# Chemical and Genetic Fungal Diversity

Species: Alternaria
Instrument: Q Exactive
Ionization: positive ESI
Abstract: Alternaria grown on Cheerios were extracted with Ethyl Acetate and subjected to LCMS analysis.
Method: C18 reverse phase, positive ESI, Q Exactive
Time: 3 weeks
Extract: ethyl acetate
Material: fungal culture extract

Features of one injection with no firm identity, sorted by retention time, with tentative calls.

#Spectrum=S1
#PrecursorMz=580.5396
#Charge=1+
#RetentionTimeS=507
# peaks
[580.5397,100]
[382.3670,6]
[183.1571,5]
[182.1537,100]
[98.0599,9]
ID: Tentative formulas, best first: C35H70N3O3+ (score 0.87, explains 90%). The first would be C35H69N3O3 as [M+H]+. If C35H70N3O3+: fragments: 382.3670 C24H48NO2+, 182.1537 C11H20NO+, 98.0599 C5H8NO+.

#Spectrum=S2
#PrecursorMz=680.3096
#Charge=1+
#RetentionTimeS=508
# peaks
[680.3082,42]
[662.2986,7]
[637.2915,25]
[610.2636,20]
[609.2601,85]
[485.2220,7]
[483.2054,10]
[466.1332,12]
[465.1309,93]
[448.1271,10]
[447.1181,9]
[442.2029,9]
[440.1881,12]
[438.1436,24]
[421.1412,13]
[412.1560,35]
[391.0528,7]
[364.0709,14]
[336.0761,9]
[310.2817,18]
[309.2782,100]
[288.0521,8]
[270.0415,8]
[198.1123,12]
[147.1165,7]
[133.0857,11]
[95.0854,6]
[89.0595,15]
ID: By mass alone: 147.1165 C11H15+, 133.0857 C6H13O3+, 95.0854 C7H11+, 89.0595 C4H9O2+. Possible markers: 89.0595 (polyethylene glycol unit).

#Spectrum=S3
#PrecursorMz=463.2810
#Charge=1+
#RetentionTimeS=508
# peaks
[463.2808,100] <C28H40NaO4+ precursor>
[445.3295,1]
[396.2499,1]
[356.2269,2]
[355.2236,18] <C21H32NaO3+>
[303.2312,1] <C20H31O2+>
[285.2205,1] <C20H29O+>
[253.1941,1] <C19H25+>
[161.1323,1]
[131.0466,1] <C7H8NaO+>
ID: Likely formula C28H40O4 ([M+Na]+, ion C28H40NaO4+).
Ranked candidates for C28H40O4 [M+Na]+: Jiangxienone, CC(C)C(C)C=CC(C)C1CCC2C(=CC(=O)OC3(C)CCC=CC3=O)C(=O)CCC21C 0.43; none of these 0.57

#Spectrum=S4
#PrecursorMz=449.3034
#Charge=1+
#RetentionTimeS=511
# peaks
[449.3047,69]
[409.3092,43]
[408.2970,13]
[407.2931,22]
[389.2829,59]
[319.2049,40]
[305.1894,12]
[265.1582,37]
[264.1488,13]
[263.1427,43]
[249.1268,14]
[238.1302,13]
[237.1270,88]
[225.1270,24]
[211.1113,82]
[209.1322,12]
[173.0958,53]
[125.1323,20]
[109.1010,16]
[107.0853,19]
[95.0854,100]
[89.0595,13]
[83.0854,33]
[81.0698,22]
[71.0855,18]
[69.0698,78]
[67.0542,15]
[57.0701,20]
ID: Losses from the precursor: C2H2O to 407.2931, C2H4O2 to 389.2829. Tentative formulas, best first: C30H41O3+ (score 0.79, explains 100%). If C30H41O3+: main product ions: 407.2931 C28H39O2+, 389.2829 C28H37O+, 319.2049 C23H27O+, 305.1894 C22H25O+, 265.1582 C19H21O+, 263.1427 C19H19O+, 249.1268 C18H17O+, 237.1270 C17H17O+, 225.1270 C16H17O+, 211.1113 C15H15O+, 209.1322 C16H17+, 173.0958 C12H13O+, 125.1323 C9H17+, 109.1010 C8H13+, 107.0853 C8H11+, 95.0854 C7H11+, 83.0854 C6H11+, 81.0698 C6H9+, 71.0855 C5H11+, 69.0698 C5H9+, 67.0542 C5H7+, 57.0701 C4H9+.

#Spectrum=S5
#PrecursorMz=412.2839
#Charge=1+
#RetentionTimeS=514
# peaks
[396.2885,43]
[309.2784,9]
[271.2050,79] <C19H27O+>
[253.1945,41] <C19H25+>
[227.1791,9] <C17H23+>
[219.2105,10] <C16H27+>
[215.1103,16]
[214.1069,100]
[201.1633,9] <C15H21+>
[196.1328,14] <C11H18NO2+>
[196.0963,10] <C10H14NO3+>
[187.1477,10] <C14H19+>
[183.1206,10]
[182.1172,17] <C10H16NO2+>
[170.1172,38] <C9H16NO2+>
[159.1165,10] <C12H15+>
[157.1008,15] <C12H13+>
[147.1165,12] <C11H15+>
[145.1009,9] <C11H13+>
[125.0958,12] <C8H13O+>
[121.1010,14]
[119.0853,13] <C9H11+>
[109.1010,12] <C8H13+>
[107.0853,11] <C8H11+>
[97.0646,17] <C6H9O+>
[95.0853,10] <C7H11+>
[69.0698,20] <C5H9+>
[58.0653,9] <C3H8N+>
ID: Likely formula C26H37NO3 ([M+H]+, ion C26H38NO3+).

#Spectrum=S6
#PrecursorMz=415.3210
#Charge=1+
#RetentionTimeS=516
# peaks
[415.3180,36] <C27H43O3+ precursor>
[398.2675,9]
[397.2928,7]
[396.2886,10]
[309.2784,9] <C20H37O2+>
[272.2085,14]
[271.2051,100] <C19H27O+>
[254.1979,7]
[253.1945,54] <C19H25+>
[215.1103,7]
[214.1069,31]
[200.0914,8]
[175.1114,6] <C12H15O+>
[171.1168,6] <C13H15+>
[170.1171,11]
[159.1165,12] <C12H15+>
[157.1008,19] <C12H13+>
[147.1165,12] <C11H15+>
[145.1009,7] <C11H13+>
[133.1008,7] <C10H13+>
[125.0958,13] <C8H13O+>
[121.1009,14]
[119.0853,9] <C9H11+>
[109.1010,10] <C8H13+>
[107.0853,10] <C8H11+>
[97.0646,7] <C6H9O+>
[69.0698,16] <C5H9+>
[58.0653,8]
ID: [M+H]+ of C27H42O3; best candidate, uncertain: diosgenin, CC1CCC2(OC1)OC1CC3C4CC=C5CC(O)CCC5(C)C4CCC3(C)C1C2C.
Ranked candidates for C27H42O3 [M+H]+: diosgenin, CC1CCC2(OC1)OC1CC3C4CC=C5CC(O)CCC5(C)C4CCC3(C)C1C2C 0.53; CC1CCC2(OC1)OC1CC3C4CC(O)C5CC=CCC5(C)C4CCC3(C)C1C2C 0.05; Pseudodiosgenin, CC1=C(CCC(C)CO)OC2CC3C4CC=C5CC(O)CCC5(C)C4CCC3(C)C12 0.04; none of these 0.38

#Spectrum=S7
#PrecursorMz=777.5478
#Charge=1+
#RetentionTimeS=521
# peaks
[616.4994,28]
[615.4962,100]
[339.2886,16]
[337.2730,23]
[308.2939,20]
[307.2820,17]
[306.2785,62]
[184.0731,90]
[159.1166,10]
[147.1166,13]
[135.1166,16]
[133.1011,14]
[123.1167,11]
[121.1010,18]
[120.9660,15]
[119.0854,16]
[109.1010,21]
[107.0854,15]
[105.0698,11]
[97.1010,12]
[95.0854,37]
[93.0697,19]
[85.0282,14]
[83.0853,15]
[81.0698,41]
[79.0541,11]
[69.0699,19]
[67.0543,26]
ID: Losses from the precursor: C6H10O5 to 615.4962. By mass alone: 159.1166 C12H15+, 147.1166 C11H15+, 135.1166 C10H15+, 133.1011 C10H13+, 123.1167 C9H15+, 119.0854 C9H11+, 109.1010 C8H13+, 107.0854 C8H11+, 105.0698 C8H9+, 97.1010 C7H13+, 95.0854 C7H11+, 93.0697 C7H9+, 85.0282 C4H5O2+, 83.0853 C6H11+, 81.0698 C6H9+, 79.0541 C6H7+, 69.0699 C5H9+, 67.0543 C5H7+.

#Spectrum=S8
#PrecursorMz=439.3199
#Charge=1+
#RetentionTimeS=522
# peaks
[439.3200,45] <C29H43O3+ precursor>
[289.1792,30] <C18H25O3+>
[253.0700,38]
[235.0596,24]
[225.0754,18]
[209.0803,27]
[207.0647,37]
[181.0491,58]
[179.0699,40] <C10H11O3+>
[177.1634,15] <C13H21+>
[165.0906,27] <C10H13O2+>
[163.1477,20] <C12H19+>
[163.0750,40] <C10H11O2+>
[161.0594,29] <C10H9O2+>
[151.0750,14] <C9H11O2+>
[149.1322,58] <C11H17+>
[137.1322,30] <C10H17+>
[135.1166,35] <C10H15+>
[135.0802,14] <C9H11O+>
[123.1166,43] <C9H15+>
[121.1009,38]
[109.1010,61] <C8H13+>
[107.0853,33] <C8H11+>
[95.0853,72] <C7H11+>
[93.0697,24] <C7H9+>
[83.0853,18] <C6H11+>
[81.0697,100] <C6H9+>
[69.0698,46] <C5H9+>
ID: Ion formula C29H43O3+; adduct and structure open. This scan alone may not settle the call.

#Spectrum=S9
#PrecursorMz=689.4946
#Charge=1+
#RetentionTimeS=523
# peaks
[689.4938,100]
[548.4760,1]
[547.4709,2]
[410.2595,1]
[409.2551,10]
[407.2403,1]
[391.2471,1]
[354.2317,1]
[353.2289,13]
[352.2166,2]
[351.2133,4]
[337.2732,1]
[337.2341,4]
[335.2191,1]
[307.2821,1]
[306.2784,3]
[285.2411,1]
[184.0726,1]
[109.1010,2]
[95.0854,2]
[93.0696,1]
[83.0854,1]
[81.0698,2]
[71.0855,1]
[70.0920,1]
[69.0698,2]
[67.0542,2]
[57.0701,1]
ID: By mass alone: 109.1010 C8H13+, 95.0854 C7H11+, 93.0696 C7H9+, 83.0854 C6H11+, 81.0698 C6H9+, 71.0855 C5H11+, 69.0698 C5H9+, 67.0542 C5H7+, 57.0701 C4H9+.

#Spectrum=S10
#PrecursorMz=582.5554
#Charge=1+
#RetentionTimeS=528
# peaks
[582.5555,100] <C35H72N3O3+ precursor>
[382.3668,6] <C24H48NO2+>
[200.1642,6] <C11H22NO2+>
[185.1727,5]
[184.1693,99] <C11H22NO+>
[170.1536,8] <C10H20NO+>
[127.1115,5] <C8H15O+>
ID: Best ion formula, uncertain: C35H72N3O3+. This scan alone may not settle the call.

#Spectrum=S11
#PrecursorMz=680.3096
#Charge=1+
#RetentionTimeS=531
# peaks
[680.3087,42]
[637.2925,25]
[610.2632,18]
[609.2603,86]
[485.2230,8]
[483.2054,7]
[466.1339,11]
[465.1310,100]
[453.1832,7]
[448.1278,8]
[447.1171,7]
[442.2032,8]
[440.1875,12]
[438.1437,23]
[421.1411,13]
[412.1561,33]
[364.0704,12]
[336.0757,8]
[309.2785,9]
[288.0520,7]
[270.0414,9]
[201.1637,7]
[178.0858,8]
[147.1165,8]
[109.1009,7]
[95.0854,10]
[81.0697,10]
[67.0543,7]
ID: Tentative formulas, best first: C30H50NO16+ (score 0.82, explains 92%). If C30H50NO16+: assigned ions: 485.2230 C20H37O13+, 483.2054 C20H35O13+, 448.1278 C14H26NO15+, 438.1437 C13H28NO15+, 364.0704 C9H18NO14+, 336.0757 C8H18NO13+, 309.2785 C20H37O2+, 201.1637 C15H21+, 178.0858 C10H12NO2+, 147.1165 C11H15+, 109.1009 C8H13+, 95.0854 C7H11+, 81.0697 C6H9+, 67.0543 C5H7+.

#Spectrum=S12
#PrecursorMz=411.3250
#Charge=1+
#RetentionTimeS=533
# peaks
[411.3238,96] <C28H43O2+ precursor>
[394.2731,22]
[393.3134,14] <C28H41O+ loss of H2O>
[269.1896,12] <C19H25O+>
[267.1740,14] <C19H23O+>
[225.1633,10] <C17H21+>
[214.1070,74]
[213.1633,16] <C16H21+>
[199.1478,10] <C15H19+>
[191.1064,11] <C12H15O2+>
[182.1173,52]
[170.1172,11]
[159.1166,10] <C12H15+>
[147.1165,11] <C11H15+>
[145.1009,11] <C11H13+>
[143.0854,9] <C11H11+>
[135.1166,9] <C10H15+>
[133.1009,9] <C10H13+>
[125.1322,11] <C9H17+>
[123.1166,9] <C9H15+>
[121.1010,10]
[109.1010,15] <C8H13+>
[107.0853,13] <C8H11+>
[95.0854,19] <C7H11+>
[83.0854,32] <C6H11+>
[81.0698,18] <C6H9+>
[69.0699,100] <C5H9+>
[57.0701,20] <C4H9+>
ID: Ion formula C28H43O2+; adduct and structure open. This scan alone may not settle the call.

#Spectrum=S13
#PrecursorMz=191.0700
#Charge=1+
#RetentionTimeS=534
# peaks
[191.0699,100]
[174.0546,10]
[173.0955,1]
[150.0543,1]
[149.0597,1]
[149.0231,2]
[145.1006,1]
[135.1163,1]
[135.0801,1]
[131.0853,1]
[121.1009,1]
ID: Likely calcium adduct ion: CaC5H15N2O3+.

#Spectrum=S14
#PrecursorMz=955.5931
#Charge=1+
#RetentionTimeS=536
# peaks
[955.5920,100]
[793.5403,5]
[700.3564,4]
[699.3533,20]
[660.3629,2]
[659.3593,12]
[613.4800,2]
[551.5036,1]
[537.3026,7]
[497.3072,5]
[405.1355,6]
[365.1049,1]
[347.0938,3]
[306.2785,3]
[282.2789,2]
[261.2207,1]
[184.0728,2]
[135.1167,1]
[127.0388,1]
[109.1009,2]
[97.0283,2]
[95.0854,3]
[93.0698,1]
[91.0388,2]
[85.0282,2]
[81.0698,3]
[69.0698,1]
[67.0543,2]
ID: Losses from the precursor: C6H10O5 to 793.5403. By mass alone: 135.1167 C10H15+, 127.0388 C6H7O3+, 109.1009 C8H13+, 97.0283 C5H5O2+, 95.0854 C7H11+, 93.0698 C7H9+, 91.0388 C3H7O3+, 85.0282 C4H5O2+, 81.0698 C6H9+, 69.0698 C5H9+, 67.0543 C5H7+.

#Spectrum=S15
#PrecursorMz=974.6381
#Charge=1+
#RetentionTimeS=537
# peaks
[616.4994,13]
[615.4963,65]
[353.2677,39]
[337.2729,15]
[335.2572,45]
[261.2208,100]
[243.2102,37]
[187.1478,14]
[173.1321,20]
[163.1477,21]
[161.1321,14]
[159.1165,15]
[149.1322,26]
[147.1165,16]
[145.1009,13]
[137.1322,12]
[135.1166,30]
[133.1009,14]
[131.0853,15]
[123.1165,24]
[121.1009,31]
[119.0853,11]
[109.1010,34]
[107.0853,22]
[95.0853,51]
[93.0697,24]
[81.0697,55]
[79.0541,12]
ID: By mass alone: 173.1321 C13H17+, 163.1477 C12H19+, 161.1321 C12H17+, 159.1165 C12H15+, 149.1322 C11H17+, 147.1165 C11H15+, 145.1009 C11H13+, 137.1322 C10H17+, 135.1166 C10H15+, 133.1009 C10H13+, 131.0853 C10H11+, 123.1165 C9H15+, 119.0853 C9H11+, 109.1010 C8H13+, 107.0853 C8H11+, 95.0853 C7H11+, 93.0697 C7H9+, 81.0697 C6H9+, 79.0541 C6H7+.

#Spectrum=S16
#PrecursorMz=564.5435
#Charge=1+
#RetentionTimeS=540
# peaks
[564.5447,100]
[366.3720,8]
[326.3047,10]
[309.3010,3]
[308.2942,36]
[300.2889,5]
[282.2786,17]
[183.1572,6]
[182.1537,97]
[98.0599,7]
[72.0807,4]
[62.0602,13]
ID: By mass alone: 98.0599 C5H8NO+, 62.0602 C2H8NO+. Tentative formulas, best first: C35H70N3O2+ (score 0.44, explains 93%).

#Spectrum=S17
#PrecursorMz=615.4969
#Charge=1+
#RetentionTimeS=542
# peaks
[338.2378,10]
[337.2721,11] <C21H37O3+>
[337.2345,100]
[335.2563,18] <C21H35O3+>
[335.2172,6]
[261.2209,12] <C18H29O+>
[173.1322,5] <C13H17+>
[161.1322,6] <C12H17+>
[149.1322,8] <C11H17+>
[147.1165,6] <C11H15+>
[135.1166,12] <C10H15+>
[133.1009,8] <C10H13+>
[131.0853,6] <C10H11+>
[123.1166,11] <C9H15+>
[121.1010,14]
[119.0853,8] <C9H11+>
[109.1010,18] <C8H13+>
[107.0854,12] <C8H11+>
[105.0697,7] <C8H9+>
[97.1010,6] <C7H13+>
[95.0854,34] <C7H11+>
[93.0697,15] <C7H9+>
[83.0854,8] <C6H11+>
[81.0698,39] <C6H9+>
[79.0541,10] <C6H7+>
[69.0698,10] <C5H9+>
[67.0542,28] <C5H7+>
[55.0545,6] <C4H7+>
ID: Ion formula C39H67O5+; adduct and structure open.

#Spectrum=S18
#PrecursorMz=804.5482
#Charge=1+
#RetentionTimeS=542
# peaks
[804.5486,24] <C44H80NNaO8P+ precursor>
[746.4792,6]
[745.4758,22] <C41H71NaO8P+ loss of C3H9N>
[622.4868,9]
[621.4833,34]
[599.5023,8] <C39H67O4+>
[465.2366,3]
[146.9815,100] <C2H5NaO4P+>
[123.1166,3]
[109.1011,5] <C8H13+>
[95.0854,10] <C7H11+>
[93.0697,4]
[86.0963,44] <C5H12N+>
[81.0698,14] <C6H9+>
[71.0729,4]
[67.0542,10] <C5H7+>
ID: A weak lead: PC 36:4, C44H80NO8P, [M+Na]+.

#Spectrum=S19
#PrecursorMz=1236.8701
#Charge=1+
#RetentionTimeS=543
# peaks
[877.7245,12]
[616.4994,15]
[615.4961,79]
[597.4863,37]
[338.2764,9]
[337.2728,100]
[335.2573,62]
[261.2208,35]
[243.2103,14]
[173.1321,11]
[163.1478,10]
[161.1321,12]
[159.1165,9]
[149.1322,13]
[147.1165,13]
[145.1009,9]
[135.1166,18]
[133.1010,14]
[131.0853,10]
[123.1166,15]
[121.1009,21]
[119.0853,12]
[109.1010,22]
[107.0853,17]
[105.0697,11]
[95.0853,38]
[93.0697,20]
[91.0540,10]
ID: By mass alone: 173.1321 C13H17+, 163.1478 C12H19+, 161.1321 C12H17+, 159.1165 C12H15+, 149.1322 C11H17+, 147.1165 C11H15+, 145.1009 C11H13+, 135.1166 C10H15+, 133.1010 C10H13+, 131.0853 C10H11+, 123.1166 C9H15+, 119.0853 C9H11+, 109.1010 C8H13+, 107.0853 C8H11+, 105.0697 C8H9+, 95.0853 C7H11+, 93.0697 C7H9+, 91.0540 C7H7+.
